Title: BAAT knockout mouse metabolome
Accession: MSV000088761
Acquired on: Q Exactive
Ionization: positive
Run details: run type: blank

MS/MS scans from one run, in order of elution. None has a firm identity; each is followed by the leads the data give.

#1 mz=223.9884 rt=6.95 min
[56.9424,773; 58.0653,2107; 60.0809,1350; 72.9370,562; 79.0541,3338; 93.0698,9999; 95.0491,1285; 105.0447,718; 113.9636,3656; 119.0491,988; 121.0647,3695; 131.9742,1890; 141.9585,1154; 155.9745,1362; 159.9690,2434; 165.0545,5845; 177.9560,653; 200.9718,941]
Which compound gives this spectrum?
Likely inorganic or metal-containing ion. This scan alone may not settle the call. Confidence 0.78.

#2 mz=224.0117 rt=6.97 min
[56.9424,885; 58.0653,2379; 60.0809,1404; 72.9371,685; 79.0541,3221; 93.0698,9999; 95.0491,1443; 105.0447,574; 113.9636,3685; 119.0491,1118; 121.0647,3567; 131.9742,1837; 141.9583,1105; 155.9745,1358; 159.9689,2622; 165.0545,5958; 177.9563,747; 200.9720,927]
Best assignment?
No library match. No confident formula. By mass alone: 105.0447 C6H5N2+.

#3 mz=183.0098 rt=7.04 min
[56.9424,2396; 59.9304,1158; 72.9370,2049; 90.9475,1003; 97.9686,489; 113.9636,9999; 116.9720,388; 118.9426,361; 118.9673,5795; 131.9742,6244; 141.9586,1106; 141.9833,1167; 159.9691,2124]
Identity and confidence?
Likely inorganic or metal-containing ion. Confidence 0.80.

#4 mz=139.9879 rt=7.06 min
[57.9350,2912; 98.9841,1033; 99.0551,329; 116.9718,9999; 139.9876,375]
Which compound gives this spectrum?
Likely inorganic or metal-containing ion. Confidence 0.80.

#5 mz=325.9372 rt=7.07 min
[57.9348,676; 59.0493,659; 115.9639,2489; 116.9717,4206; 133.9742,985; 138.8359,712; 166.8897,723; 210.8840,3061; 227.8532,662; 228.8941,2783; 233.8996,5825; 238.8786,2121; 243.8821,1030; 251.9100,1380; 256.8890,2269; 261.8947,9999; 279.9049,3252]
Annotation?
Likely inorganic or metal-containing ion. Confidence 0.80.

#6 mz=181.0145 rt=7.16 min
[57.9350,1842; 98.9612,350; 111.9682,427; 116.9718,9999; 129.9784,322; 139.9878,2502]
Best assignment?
Likely inorganic or metal-containing ion. Confidence 0.80.

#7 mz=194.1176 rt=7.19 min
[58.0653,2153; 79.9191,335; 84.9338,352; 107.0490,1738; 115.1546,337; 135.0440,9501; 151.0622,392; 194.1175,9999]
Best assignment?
[M]+ of C11H16NO2; best candidate, uncertain: (4-carboxyphenyl)methyl-trimethylazanium, C[N+](C)(C)Cc1ccc(C(=O)O)cc1. Confidence 0.57.
Chance of each structure for C11H16NO2 [M]+: (4-carboxyphenyl)methyl-trimethylazanium, C[N+](C)(C)Cc1ccc(C(=O)O)cc1: 57%; (3-carboxyphenyl)methyl-trimethylazanium, C[N+](C)(C)Cc1cccc(C(=O)O)c1: 6%; other: 37%
Annotated peaks: 58.0653 C3H8N+; 107.0490 C7H7O+ loss of C4H9NO; 135.0440 C8H7O2+ loss of C3H9N; 194.1175 C11H16NO2+ precursor

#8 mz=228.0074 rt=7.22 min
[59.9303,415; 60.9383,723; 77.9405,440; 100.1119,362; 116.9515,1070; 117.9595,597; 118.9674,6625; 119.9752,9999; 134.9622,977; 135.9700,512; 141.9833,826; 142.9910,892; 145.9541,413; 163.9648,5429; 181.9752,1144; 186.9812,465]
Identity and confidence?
Likely inorganic or metal-containing ion. Confidence 0.80.

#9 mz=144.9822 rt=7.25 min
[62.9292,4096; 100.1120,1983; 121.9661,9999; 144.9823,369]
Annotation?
Likely inorganic or metal-containing ion. This scan alone may not settle the call. Confidence 0.78.

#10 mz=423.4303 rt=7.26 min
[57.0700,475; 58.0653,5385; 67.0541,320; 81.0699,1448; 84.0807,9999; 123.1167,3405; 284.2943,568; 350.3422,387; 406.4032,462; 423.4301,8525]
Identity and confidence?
Likely N-(2,2,6,6-tetramethylpiperidin-4-yl)octadecanamide, CCCCCCCCCCCCCCCCCC(=O)NC1CC(C)(C)NC(C)(C)C1 or a close isomer (C27H54N2O, [M+H]+). Class: Fatty Acyls. Confidence 0.78.
Chance of each structure for C27H54N2O [M+H]+: N-(2,2,6,6-tetramethylpiperidin-4-yl)octadecanamide, CCCCCCCCCCCCCCCCCC(=O)NC1CC(C)(C)NC(C)(C)C1: 78%; other: 22%
Annotated peaks: 57.0700 C4H9+; 58.0653 C3H8N+; 81.0699 C6H9+; 84.0807 C5H10N+; 123.1167 C9H15+; 284.2943 C18H38NO+; 406.4032 C27H52NO+ loss of NH3; 423.4301 C27H55N2O+ precursor

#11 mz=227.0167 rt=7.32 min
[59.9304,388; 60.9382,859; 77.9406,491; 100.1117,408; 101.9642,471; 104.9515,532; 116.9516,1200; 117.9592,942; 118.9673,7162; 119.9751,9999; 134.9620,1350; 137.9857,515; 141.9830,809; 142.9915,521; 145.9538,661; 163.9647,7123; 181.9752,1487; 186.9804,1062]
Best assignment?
Likely inorganic or metal-containing ion. Confidence 0.80.

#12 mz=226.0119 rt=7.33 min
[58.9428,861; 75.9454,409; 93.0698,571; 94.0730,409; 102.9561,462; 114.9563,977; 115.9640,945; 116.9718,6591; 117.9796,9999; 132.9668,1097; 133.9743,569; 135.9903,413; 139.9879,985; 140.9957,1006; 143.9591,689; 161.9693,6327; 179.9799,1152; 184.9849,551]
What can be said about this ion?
Likely inorganic or metal-containing ion. Confidence 0.80.

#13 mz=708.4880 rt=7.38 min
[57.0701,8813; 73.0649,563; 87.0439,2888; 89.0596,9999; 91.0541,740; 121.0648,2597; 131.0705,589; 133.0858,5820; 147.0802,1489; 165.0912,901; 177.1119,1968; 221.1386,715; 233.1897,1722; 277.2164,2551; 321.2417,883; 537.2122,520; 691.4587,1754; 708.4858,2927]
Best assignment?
Likely Octoxynol-11, CC(C)(C)CC(C)(C)c1ccc(OCCOCCOCCOCCOCCOCCOCCOCCOCCOCCOCCO)cc1 (C36H66O12, [M+NH4]+). Class: Benzene and substituted derivatives. Confidence 0.74.
Chance of each structure for C36H66O12 [M+NH4]+: Octoxynol-11, CC(C)(C)CC(C)(C)c1ccc(OCCOCCOCCOCCOCCOCCOCCOCCOCCOCCOCCO)cc1: 74%; CCCCCCCCc1ccc(OCCOCCOCCOCCOCCOCCOCCOCCOCCOCCOCCO)cc1: 3%; other: 23%
Annotated peaks: 57.0701 C4H9+ (piece *C(C)(C)C); 73.0649 C4H9O+; 87.0439 C4H7O2+; 89.0596 C4H9O2+ (piece *CCOCCO); 91.0541 C7H7+; 121.0648 C8H9O+; 131.0705 C6H11O3+; 133.0858 C6H13O3+ (piece *CCOCCOCCO); 147.0802 C10H11O+; 165.0912 C10H13O2+; 177.1119 C8H17O4+ (piece *CCOCCOCCOCCO); 221.1386 C10H21O5+ (piece *CCOCCOCCOCCOCCO); 233.1897 C16H25O+ (piece *CCOc1ccc(C(C)(C)CC(C)(C)C)cc1); 277.2164 C18H29O2+ (piece *CCOCCOc1ccc(C(C)(C)CC(C)(C)C)cc1); 321.2417 C20H33O3+ (piece *CCOCCOCCOc1ccc(C(C)(C)CC(C)(C)C)cc1); 708.4858 C36H70NO12+ precursor

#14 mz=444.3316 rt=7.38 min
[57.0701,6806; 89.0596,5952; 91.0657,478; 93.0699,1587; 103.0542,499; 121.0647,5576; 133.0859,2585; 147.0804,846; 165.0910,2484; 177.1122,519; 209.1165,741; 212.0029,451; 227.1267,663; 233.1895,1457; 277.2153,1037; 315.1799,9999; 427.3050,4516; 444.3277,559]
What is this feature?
Likely CC(C)(C)CC(C)(C)c1ccc(OCCOCCOCCOCCOCCO)cc1 (C24H42O6, [M+NH4]+). Class: Benzene and substituted derivatives. Confidence 0.77.
Chance of each structure for C24H42O6 [M+NH4]+: CC(C)(C)CC(C)(C)c1ccc(OCCOCCOCCOCCOCCO)cc1: 77%; other: 23%
Annotated peaks: 57.0701 C4H9+ (piece *C(C)(C)C); 93.0699 C7H9+; 103.0542 C8H7+; 121.0647 C8H9O+; 147.0804 C10H11O+; 165.0910 C10H13O2+; 209.1165 C12H17O3+; 227.1267 C12H19O4+; 233.1895 C16H25O+ (piece *CCOc1ccc(C(C)(C)CC(C)(C)C)cc1); 315.1799 C16H27O6+ (piece *c1ccc(OCCOCCOCCOCCOCCO)cc1); 427.3050 C24H43O6+ loss of NH3; 444.3277 C24H46NO6+ precursor

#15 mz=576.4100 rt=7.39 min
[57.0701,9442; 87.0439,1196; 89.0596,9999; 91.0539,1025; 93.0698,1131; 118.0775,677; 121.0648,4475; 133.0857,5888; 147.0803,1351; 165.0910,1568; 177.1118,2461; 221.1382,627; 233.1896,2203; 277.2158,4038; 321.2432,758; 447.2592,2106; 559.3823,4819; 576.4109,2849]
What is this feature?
[M+NH4]+ of C30H54O9; best candidate, uncertain: Anapoe-X-114, CC(C)(C)CC(C)(C)c1ccc(OCCOCCOCCOCCOCCOCCOCCOCCO)cc1. Confidence 0.53.
Chance of each structure for C30H54O9 [M+NH4]+: Anapoe-X-114, CC(C)(C)CC(C)(C)c1ccc(OCCOCCOCCOCCOCCOCCOCCOCCO)cc1: 53%; CCCCCCCCc1ccc(OCCOCCOCCOCCOCCOCCOCCOCCO)cc1: 11%; other: 36%
Annotated peaks: 57.0701 C4H9+; 87.0439 C4H7O2+; 89.0596 C4H9O2+; 91.0539 C7H7+; 93.0698 C7H9+; 121.0648 C8H9O+; 133.0857 C6H13O3+; 147.0803 C10H11O+; 165.0910 C10H13O2+; 177.1118 C8H17O4+; 221.1382 C10H21O5+; 233.1896 C16H25O+; 277.2158 C18H29O2+; 447.2592 C22H39O9+; 559.3823 C30H55O9+ loss of NH3; 576.4109 C30H58NO9+ precursor
